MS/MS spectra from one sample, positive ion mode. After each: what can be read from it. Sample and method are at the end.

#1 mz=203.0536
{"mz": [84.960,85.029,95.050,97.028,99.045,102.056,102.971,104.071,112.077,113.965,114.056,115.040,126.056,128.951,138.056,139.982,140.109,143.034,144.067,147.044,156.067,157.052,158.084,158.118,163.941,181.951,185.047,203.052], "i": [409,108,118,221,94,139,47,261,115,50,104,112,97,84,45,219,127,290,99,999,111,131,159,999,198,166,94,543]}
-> Tentative composition C6H12NaO6+. This scan alone may not settle the call. Much of the strong signal is not assigned to this ion. Retention 30 s.

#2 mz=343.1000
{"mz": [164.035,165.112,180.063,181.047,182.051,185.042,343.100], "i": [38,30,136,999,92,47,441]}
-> Tentative composition C13H20NaO9+. (p = 0.65). Retention 32 s.
Peak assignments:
  343.100 C13H20NaO9+ precursor
  185.042 C6H10NaO5+
  181.047 C7H10NaO4+

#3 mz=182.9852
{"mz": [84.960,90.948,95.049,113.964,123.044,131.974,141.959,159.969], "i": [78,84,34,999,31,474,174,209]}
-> Reads as inorganic or metal-containing ion. (p = 0.80). Retention 32 s.

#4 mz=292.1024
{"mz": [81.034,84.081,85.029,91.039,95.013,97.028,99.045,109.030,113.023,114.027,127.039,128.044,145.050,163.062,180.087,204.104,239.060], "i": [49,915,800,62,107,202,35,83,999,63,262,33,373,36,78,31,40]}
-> Tentative composition C11H18NO8+. (p = 0.83). Retention 33 s.
Peak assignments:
  180.087 C6H14NO5+
  145.050 C6H9O4+
  127.039 C6H7O3+
  113.023 C5H5O3+
  97.028 C5H5O2+
  95.013 C5H3O2+
  91.039 C3H7O3+
  85.029 C4H5O2+
  81.034 C5H5O+

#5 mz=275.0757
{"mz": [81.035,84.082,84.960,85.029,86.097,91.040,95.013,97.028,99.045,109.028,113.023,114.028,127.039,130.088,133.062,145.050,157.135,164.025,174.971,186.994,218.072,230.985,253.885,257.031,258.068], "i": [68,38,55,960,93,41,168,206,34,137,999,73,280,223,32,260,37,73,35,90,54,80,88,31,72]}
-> Ion C11H15O8+, likely [M+H]+ of C11H14O8; structure open. (p = 0.82). Retention 33 s.
Peak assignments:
  145.050 C6H9O4+
  127.039 C6H7O3+
  113.023 C5H5O3+
  109.028 C6H5O2+
  97.028 C5H5O2+
  95.013 C5H3O2+
  91.040 C3H7O3+
  85.029 C4H5O2+
  81.035 C5H5O+

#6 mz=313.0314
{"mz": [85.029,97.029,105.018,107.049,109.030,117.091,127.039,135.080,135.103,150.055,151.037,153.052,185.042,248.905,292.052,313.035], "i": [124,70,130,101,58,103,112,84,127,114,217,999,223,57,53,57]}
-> Low-mass fragments fit 127.039 C6H7O3+, 117.091 C6H13O2+, 107.049 C7H7O+, 105.018 C3H5O4+, 85.029 C4H5O2+. Retention 33 s.

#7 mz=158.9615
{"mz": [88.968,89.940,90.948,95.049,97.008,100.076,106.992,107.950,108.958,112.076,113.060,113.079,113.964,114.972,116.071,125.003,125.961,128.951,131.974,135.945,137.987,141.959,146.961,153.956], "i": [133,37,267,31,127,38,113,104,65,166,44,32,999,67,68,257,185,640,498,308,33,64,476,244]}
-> Reads as inorganic or metal-containing ion. (p = 0.80). Retention 34 s.

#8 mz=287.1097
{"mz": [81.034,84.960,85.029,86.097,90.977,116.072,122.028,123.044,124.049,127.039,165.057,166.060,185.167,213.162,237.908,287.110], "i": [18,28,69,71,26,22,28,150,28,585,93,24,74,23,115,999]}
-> Low-mass fragments fit 123.044 C7H7O2+. Retention 34 s.

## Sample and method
Source: Zea mays with Bacillus subtilis
Instrument: Q-Exactive
Preparation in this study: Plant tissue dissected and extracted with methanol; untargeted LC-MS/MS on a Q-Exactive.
Material: corn plant tissue
Treatment: Bacillus subtilis inoculation
Extract: methanol
Project: Corn-Bacillus Interaction V
Keywords: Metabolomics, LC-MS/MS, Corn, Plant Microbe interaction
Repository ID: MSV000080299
